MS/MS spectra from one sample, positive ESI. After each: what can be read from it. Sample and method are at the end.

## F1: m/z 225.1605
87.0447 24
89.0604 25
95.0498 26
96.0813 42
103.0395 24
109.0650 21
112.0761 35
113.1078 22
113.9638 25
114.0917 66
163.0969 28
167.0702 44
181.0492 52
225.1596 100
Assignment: Tentative composition C12H21N2O2+. Elutes at 0.6 min.

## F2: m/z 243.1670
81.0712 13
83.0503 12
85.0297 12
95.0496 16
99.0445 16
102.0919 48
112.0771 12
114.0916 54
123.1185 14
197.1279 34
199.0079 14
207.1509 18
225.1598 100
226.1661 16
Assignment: Small ions: 102.0919 C5H12NO+. Elutes at 0.6 min.

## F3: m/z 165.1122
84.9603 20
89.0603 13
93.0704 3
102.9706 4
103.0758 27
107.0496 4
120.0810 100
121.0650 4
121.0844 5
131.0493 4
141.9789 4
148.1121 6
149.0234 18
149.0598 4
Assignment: Small ions: 120.0810 C8H10N+, 103.0758 C5H11O2+, 89.0603 C4H9O2+. Possible markers: 120.0810 (phenylalanine immonium). Elutes at 0.7 min.

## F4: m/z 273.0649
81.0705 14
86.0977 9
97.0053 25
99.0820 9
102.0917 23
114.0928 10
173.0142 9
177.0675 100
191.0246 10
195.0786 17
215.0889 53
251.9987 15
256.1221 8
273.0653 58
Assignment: Small ions: 102.0917 C5H12NO+, 81.0705 C6H9+. Elutes at 0.6 min.

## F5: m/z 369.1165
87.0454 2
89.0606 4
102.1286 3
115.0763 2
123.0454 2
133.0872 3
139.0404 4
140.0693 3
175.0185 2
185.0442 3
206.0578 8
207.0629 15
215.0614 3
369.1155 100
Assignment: Tentative composition C15H22NaO9+. Elutes at 0.8 min.

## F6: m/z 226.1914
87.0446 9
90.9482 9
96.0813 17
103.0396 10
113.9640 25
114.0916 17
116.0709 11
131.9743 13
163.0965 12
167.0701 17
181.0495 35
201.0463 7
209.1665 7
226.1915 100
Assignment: The ion is C12H24N3O+. This scan alone may not settle the call. Elutes at 0.7 min.

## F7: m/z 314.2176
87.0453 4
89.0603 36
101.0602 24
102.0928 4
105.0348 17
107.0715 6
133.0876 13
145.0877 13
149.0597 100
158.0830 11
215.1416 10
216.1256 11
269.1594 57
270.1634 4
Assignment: Tentative composition C13H32NO7+. Elutes at 0.7 min.
Annotated peaks: m/z 89.0603 C4H9O2+; m/z 101.0602 C5H9O2+; m/z 149.0597 C9H9O2+; m/z 269.1594 C11H25O7+ (loss of C2H7N)

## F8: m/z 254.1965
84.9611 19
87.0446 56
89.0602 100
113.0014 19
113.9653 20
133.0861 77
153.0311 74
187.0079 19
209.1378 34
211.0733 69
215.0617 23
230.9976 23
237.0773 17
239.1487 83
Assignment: Precursor loses C2H7N to 209.1378. Elutes at 0.7 min.

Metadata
Source given for the study: environmental samples
Acquired on: Q Exactive
Study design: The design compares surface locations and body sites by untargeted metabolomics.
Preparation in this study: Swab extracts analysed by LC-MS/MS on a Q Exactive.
Material: car surface swab
Area: Driver
Dataset: MS Human habitat Group 3
Tags: Human Habitats, Environmental Chemistry, GNPS, MS 2016
MassIVE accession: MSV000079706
